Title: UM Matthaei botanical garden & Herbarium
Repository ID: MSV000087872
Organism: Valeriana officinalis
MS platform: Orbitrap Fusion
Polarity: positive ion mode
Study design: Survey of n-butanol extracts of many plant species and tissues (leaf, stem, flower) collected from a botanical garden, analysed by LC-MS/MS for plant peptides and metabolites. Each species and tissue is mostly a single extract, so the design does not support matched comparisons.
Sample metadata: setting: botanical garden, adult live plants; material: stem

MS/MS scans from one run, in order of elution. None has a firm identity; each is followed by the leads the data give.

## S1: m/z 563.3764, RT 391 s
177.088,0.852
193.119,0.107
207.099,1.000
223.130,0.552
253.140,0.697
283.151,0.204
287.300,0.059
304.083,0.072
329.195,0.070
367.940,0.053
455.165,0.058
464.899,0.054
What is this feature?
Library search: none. Formula candidates: C27H56NaO10+ 0.45.

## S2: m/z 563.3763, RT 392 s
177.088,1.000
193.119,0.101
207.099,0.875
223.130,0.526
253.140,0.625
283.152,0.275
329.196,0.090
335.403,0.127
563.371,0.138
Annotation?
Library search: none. Formula candidates: C27H56NaO10+ 0.52. If right, neutral C27H56O10, [M+Na]+.

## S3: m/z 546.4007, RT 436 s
57.071,0.066 = C4H9+
71.086,0.333 = C5H11+
85.102,0.245 = C6H13+
87.045,0.127 = C4H7O2+
89.060,1.000
121.065,0.259 = C8H9O+
133.086,0.877
165.091,0.267 = C10H13O2+
177.112,0.310
178.807,0.071
203.956,0.070
209.117,0.113 = C12H17O3+
247.204,0.217
291.232,0.549 = C19H31O2+
335.257,0.066
403.233,0.270 = C20H35O8+
529.373,0.242 = C29H53O8+ (loss of NH3)
Best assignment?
Tentatively CCCCCCCCCc1ccc(OCCOCCOCCOCCOCCOCCOCCO)cc1 or a related isomer (C29H52O8, [M+NH4]+). Likely class: Benzene and substituted derivatives. Estimated probability 0.52.
Candidates for C29H52O8 [M+NH4]+, with the chance of each: 22% CCCCCCCCCc1ccc(OCCOCCOCCOCCOCCOCCOCCO)cc1; 18% CCCCCCC(C)(C)c1ccc(OCCOCCOCCOCCOCCOCCOCCO)cc1; 60% other

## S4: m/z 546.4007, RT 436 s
57.071,0.126 = C4H9+
71.086,0.282 = C5H11+
79.968,0.068
82.944,0.060
85.102,0.253 = C6H13+
87.044,0.129 = C4H7O2+
89.060,0.996
121.065,0.249 = C8H9O+
130.989,0.067
133.086,1.000
165.091,0.417 = C10H13O2+
177.112,0.368
191.107,0.074 = C12H15O2+
209.117,0.127 = C12H17O3+
247.206,0.197 = C17H27O+
291.231,0.657 = C19H31O2+
297.169,0.084 = C16H25O5+
335.257,0.080
403.232,0.283 = C20H35O8+
529.373,0.235 = C29H53O8+ (loss of NH3)
546.401,0.103 = precursor
What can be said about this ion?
Tentatively CCCCCCCCCc1ccc(OCCOCCOCCOCCOCCOCCOCCO)cc1 or a related isomer (C29H52O8, [M+NH4]+). Estimated probability 0.52.
Candidates for C29H52O8 [M+NH4]+, with the chance of each: 22% CCCCCCCCCc1ccc(OCCOCCOCCOCCOCCOCCOCCO)cc1; 18% CCCCCCC(C)(C)c1ccc(OCCOCCOCCOCCOCCOCCOCCO)cc1; 60% other

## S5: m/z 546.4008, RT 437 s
57.071,0.156 = C4H9+
71.086,0.307 = C5H11+
82.937,0.043
85.102,0.245 = C6H13+
87.045,0.148 = C4H7O2+
89.060,1.000
121.065,0.192 = C8H9O+
123.161,0.044
131.070,0.086 = C6H11O3+
133.086,0.955
165.091,0.334 = C10H13O2+
177.112,0.305
209.117,0.191 = C12H17O3+
247.206,0.256 = C17H27O+
268.934,0.045
291.232,0.485 = C19H31O2+
326.280,0.053
335.258,0.081
403.234,0.255 = C20H35O8+
529.377,0.273
546.401,0.055 = precursor
Which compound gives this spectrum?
Tentatively CCCCCCCCCc1ccc(OCCOCCOCCOCCOCCOCCOCCO)cc1 or a related isomer (C29H52O8, [M+NH4]+). Estimated probability 0.52.
Candidates for C29H52O8 [M+NH4]+, with the chance of each: 22% CCCCCCCCCc1ccc(OCCOCCOCCOCCOCCOCCOCCO)cc1; 18% CCCCCCC(C)(C)c1ccc(OCCOCCOCCOCCOCCOCCOCCO)cc1; 60% other

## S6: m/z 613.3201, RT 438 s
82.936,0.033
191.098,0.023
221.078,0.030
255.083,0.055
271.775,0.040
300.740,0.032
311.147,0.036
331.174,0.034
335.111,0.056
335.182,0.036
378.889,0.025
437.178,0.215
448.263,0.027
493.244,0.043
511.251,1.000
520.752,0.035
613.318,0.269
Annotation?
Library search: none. Formula candidates: C29H50NaO12+ 0.33.

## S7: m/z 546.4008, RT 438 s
57.071,0.139 = C4H9+
71.086,0.330 = C5H11+
83.072,0.036
85.102,0.229 = C6H13+
87.044,0.093 = C4H7O2+
89.060,0.838
117.092,0.042 = C6H13O2+
121.065,0.207 = C8H9O+
133.086,1.000
147.081,0.085 = C10H11O+
165.091,0.265 = C10H13O2+
165.103,0.048
170.843,0.047
177.113,0.252
209.117,0.144 = C12H17O3+
211.132,0.049
247.205,0.287 = C17H27O+
291.231,0.548 = C19H31O2+
315.181,0.064 = C16H27O6+
335.256,0.091
345.689,0.046
359.208,0.061 = C18H31O7+
403.233,0.240 = C20H35O8+
467.172,0.055
529.375,0.247 = C29H53O8+ (loss of NH3)
What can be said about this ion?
Tentatively CCCCCCCCCc1ccc(OCCOCCOCCOCCOCCOCCOCCO)cc1 or a related isomer (C29H52O8, [M+NH4]+). Estimated probability 0.52.
Candidates for C29H52O8 [M+NH4]+, with the chance of each: 22% CCCCCCCCCc1ccc(OCCOCCOCCOCCOCCOCCOCCO)cc1; 18% CCCCCCC(C)(C)c1ccc(OCCOCCOCCOCCOCCOCCOCCO)cc1; 60% other

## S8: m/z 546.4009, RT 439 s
57.071,0.130 = C4H9+
71.086,0.304 = C5H11+
85.102,0.204 = C6H13+
87.045,0.083 = C4H7O2+
89.060,1.000
121.003,0.039
121.065,0.156 = C8H9O+
131.009,0.038
133.086,0.884
147.080,0.092 = C10H11O+
149.097,0.048 = C10H13O+
165.091,0.370 = C10H13O2+
177.112,0.284
209.117,0.176 = C12H17O3+
247.205,0.249 = C17H27O+
273.221,0.057 = C19H29O+
291.231,0.539 = C19H31O2+
335.259,0.109
388.896,0.063
403.233,0.265 = C20H35O8+
529.372,0.337 = C29H53O8+ (loss of NH3)
Identity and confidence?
Tentatively CCCCCCCCCc1ccc(OCCOCCOCCOCCOCCOCCOCCO)cc1 or a related isomer (C29H52O8, [M+NH4]+). Estimated probability 0.52.
Candidates for C29H52O8 [M+NH4]+, with the chance of each: 22% CCCCCCCCCc1ccc(OCCOCCOCCOCCOCCOCCOCCO)cc1; 18% CCCCCCC(C)(C)c1ccc(OCCOCCOCCOCCOCCOCCOCCO)cc1; 60% other

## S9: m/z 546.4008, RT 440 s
57.071,0.122 = C4H9+
71.086,0.333 = C5H11+
85.102,0.283 = C6H13+
87.045,0.087 = C4H7O2+
89.060,1.000
121.065,0.131 = C8H9O+
131.070,0.060 = C6H11O3+
133.086,0.974
147.081,0.074 = C10H11O+
165.091,0.212 = C10H13O2+
175.178,0.041
177.112,0.245
191.106,0.085 = C12H15O2+
209.117,0.236 = C12H17O3+
209.135,0.038
221.138,0.076
235.134,0.047 = C14H19O3+
247.205,0.301 = C17H27O+
248.884,0.046
273.221,0.048 = C19H29O+
291.231,0.566 = C19H31O2+
335.259,0.077
403.233,0.251 = C20H35O8+
529.375,0.333 = C29H53O8+ (loss of NH3)
Which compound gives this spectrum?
Tentatively CCCCCCCCCc1ccc(OCCOCCOCCOCCOCCOCCOCCO)cc1 or a related isomer (C29H52O8, [M+NH4]+). Estimated probability 0.52.
Candidates for C29H52O8 [M+NH4]+, with the chance of each: 22% CCCCCCCCCc1ccc(OCCOCCOCCOCCOCCOCCOCCO)cc1; 18% CCCCCCC(C)(C)c1ccc(OCCOCCOCCOCCOCCOCCOCCO)cc1; 60% other

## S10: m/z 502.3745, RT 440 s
57.071,0.147 = C4H9+
71.086,0.308 = C5H11+
82.937,0.075
85.102,0.232 = C6H13+
87.045,0.071 = C4H7O2+
89.060,1.000
92.076,0.062
116.096,0.061
121.065,0.322 = C8H9O+
133.086,0.874
144.964,0.065
147.081,0.092 = C10H11O+
165.091,0.443 = C10H13O2+
165.103,0.076
177.112,0.256
186.899,0.069
209.117,0.180 = C12H17O3+
225.089,0.065
247.205,0.278 = C17H27O+
291.232,0.527
359.206,0.650 = C18H31O7+
404.305,0.073
406.769,0.075
485.347,0.397 = C27H49O7+ (loss of NH3)
What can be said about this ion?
Tentatively CCCCCCCCCc1ccc(OCCOCCOCCOCCOCCOCCO)cc1 or a related isomer (C27H48O7, [M+NH4]+). Estimated probability 0.51.
Candidates for C27H48O7 [M+NH4]+, with the chance of each: 21% CCCCCCC(C)(C)c1ccc(OCCOCCOCCOCCOCCOCCO)cc1; 14% CCCCCCCCCc1ccc(OCCOCCOCCOCCOCCOCCO)cc1; 65% other

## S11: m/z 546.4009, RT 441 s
57.071,0.121 = C4H9+
71.086,0.330 = C5H11+
71.885,0.039
85.102,0.183 = C6H13+
87.044,0.154 = C4H7O2+
89.060,1.000
121.065,0.144 = C8H9O+
133.086,0.794
147.080,0.067 = C10H11O+
165.091,0.254 = C10H13O2+
177.113,0.276
209.117,0.185 = C12H17O3+
221.137,0.042
247.206,0.345 = C17H27O+
278.872,0.051
291.232,0.497 = C19H31O2+
315.179,0.076 = C16H27O6+
335.258,0.111
335.674,0.050
403.234,0.226 = C20H35O8+
529.375,0.253 = C29H53O8+ (loss of NH3)
Best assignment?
Tentatively CCCCCCCCCc1ccc(OCCOCCOCCOCCOCCOCCOCCO)cc1 or a related isomer (C29H52O8, [M+NH4]+). Estimated probability 0.52.
Candidates for C29H52O8 [M+NH4]+, with the chance of each: 22% CCCCCCCCCc1ccc(OCCOCCOCCOCCOCCOCCOCCO)cc1; 18% CCCCCCC(C)(C)c1ccc(OCCOCCOCCOCCOCCOCCOCCO)cc1; 60% other

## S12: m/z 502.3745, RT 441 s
57.071,0.141 = C4H9+
71.086,0.319 = C5H11+
85.102,0.190 = C6H13+
89.060,1.000
121.065,0.231 = C8H9O+
133.086,0.779
147.080,0.075 = C10H11O+
165.091,0.425 = C10H13O2+
177.112,0.226
178.216,0.050
209.117,0.188 = C12H17O3+
247.206,0.150 = C17H27O+
271.155,0.068 = C14H23O5+
291.232,0.454
293.156,0.055
335.260,0.078
349.917,0.054
359.206,0.565 = C18H31O7+
485.351,0.289
Best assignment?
Tentatively CCCCCCCCCc1ccc(OCCOCCOCCOCCOCCOCCO)cc1 or a related isomer (C27H48O7, [M+NH4]+). Estimated probability 0.51.
Candidates for C27H48O7 [M+NH4]+, with the chance of each: 21% CCCCCCC(C)(C)c1ccc(OCCOCCOCCOCCOCCOCCO)cc1; 14% CCCCCCCCCc1ccc(OCCOCCOCCOCCOCCOCCO)cc1; 65% other

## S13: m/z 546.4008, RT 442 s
57.071,0.152 = C4H9+
71.086,0.348 = C5H11+
85.102,0.175 = C6H13+
87.045,0.095 = C4H7O2+
89.060,0.837
121.065,0.176 = C8H9O+
133.086,1.000
136.036,0.056
147.080,0.058 = C10H11O+
165.091,0.266 = C10H13O2+
177.112,0.292
177.125,0.041
209.117,0.163 = C12H17O3+
247.206,0.243 = C17H27O+
253.263,0.046
291.231,0.451 = C19H31O2+
325.322,0.047
335.258,0.075
337.857,0.049
403.233,0.257 = C20H35O8+
529.372,0.248 = C29H53O8+ (loss of NH3)
Identity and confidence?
Tentatively CCCCCCCCCc1ccc(OCCOCCOCCOCCOCCOCCOCCO)cc1 (C29H52O8, [M+NH4]+). Likely class: Phenol ethers. Estimated probability 0.55.
Candidates for C29H52O8 [M+NH4]+, with the chance of each: 55% CCCCCCCCCc1ccc(OCCOCCOCCOCCOCCOCCOCCO)cc1; 9% CCCCCCC(C)(C)c1ccc(OCCOCCOCCOCCOCCOCCOCCO)cc1; 4% CCC(C)CCC(CC)c1ccc(OCCOCCOCCOCCOCCOCCOCCO)cc1; 32% other

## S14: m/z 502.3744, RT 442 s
57.071,0.157 = C4H9+
68.930,0.048
71.086,0.433 = C5H11+
74.026,0.047
75.062,0.043
83.052,0.051
85.101,0.281 = C6H13+
87.044,0.097 = C4H7O2+
89.060,1.000
103.139,0.056
121.065,0.335 = C8H9O+
125.043,0.054
133.086,0.916
165.091,0.535 = C10H13O2+
177.112,0.381
186.970,0.057
196.885,0.049
209.117,0.272 = C12H17O3+
247.205,0.277 = C17H27O+
269.044,0.058
273.221,0.069 = C19H29O+
291.232,0.537
291.262,0.087
295.845,0.058
315.179,0.079 = C16H27O6+
359.206,0.559 = C18H31O7+
485.346,0.468 = C27H49O7+ (loss of NH3)
Best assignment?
Tentatively CCCCCCCCCc1ccc(OCCOCCOCCOCCOCCOCCO)cc1 or a related isomer (C27H48O7, [M+NH4]+). Estimated probability 0.51.
Candidates for C27H48O7 [M+NH4]+, with the chance of each: 21% CCCCCCC(C)(C)c1ccc(OCCOCCOCCOCCOCCOCCO)cc1; 14% CCCCCCCCCc1ccc(OCCOCCOCCOCCOCCOCCO)cc1; 65% other

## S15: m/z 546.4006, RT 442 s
51.994,0.045
57.071,0.107 = C4H9+
71.086,0.302 = C5H11+
85.102,0.273 = C6H13+
87.044,0.057 = C4H7O2+
87.055,0.048
89.060,1.000
121.065,0.204 = C8H9O+
133.086,0.851
147.080,0.050 = C10H11O+
165.091,0.264 = C10H13O2+
177.112,0.285
180.141,0.050
209.118,0.123 = C12H17O3+
247.205,0.274 = C17H27O+
291.232,0.478 = C19H31O2+
335.258,0.135
403.233,0.258 = C20H35O8+
409.270,0.049
450.524,0.054
510.810,0.065
529.375,0.292 = C29H53O8+ (loss of NH3)
542.341,0.054
What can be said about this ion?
Tentatively CCCCCCCCCc1ccc(OCCOCCOCCOCCOCCOCCOCCO)cc1 or a related isomer (C29H52O8, [M+NH4]+). Estimated probability 0.52.
Candidates for C29H52O8 [M+NH4]+, with the chance of each: 22% CCCCCCCCCc1ccc(OCCOCCOCCOCCOCCOCCOCCO)cc1; 18% CCCCCCC(C)(C)c1ccc(OCCOCCOCCOCCOCCOCCOCCO)cc1; 60% other

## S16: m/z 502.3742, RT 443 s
57.071,0.118 = C4H9+
71.086,0.371 = C5H11+
85.102,0.201 = C6H13+
89.060,0.923
121.065,0.375 = C8H9O+
132.029,0.046
133.086,1.000
165.091,0.492 = C10H13O2+
167.107,0.047 = C10H15O2+
177.113,0.284
209.117,0.260 = C12H17O3+
247.206,0.280 = C17H27O+
271.155,0.070 = C14H23O5+
291.232,0.513
315.179,0.069 = C16H27O6+
335.257,0.047
359.206,0.578 = C18H31O7+
402.920,0.050
485.348,0.361 = C27H49O7+ (loss of NH3)
What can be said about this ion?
Tentatively CCCCCCCCCc1ccc(OCCOCCOCCOCCOCCOCCO)cc1 or a related isomer (C27H48O7, [M+NH4]+). Estimated probability 0.51.
Candidates for C27H48O7 [M+NH4]+, with the chance of each: 21% CCCCCCC(C)(C)c1ccc(OCCOCCOCCOCCOCCOCCO)cc1; 14% CCCCCCCCCc1ccc(OCCOCCOCCOCCOCCOCCO)cc1; 65% other
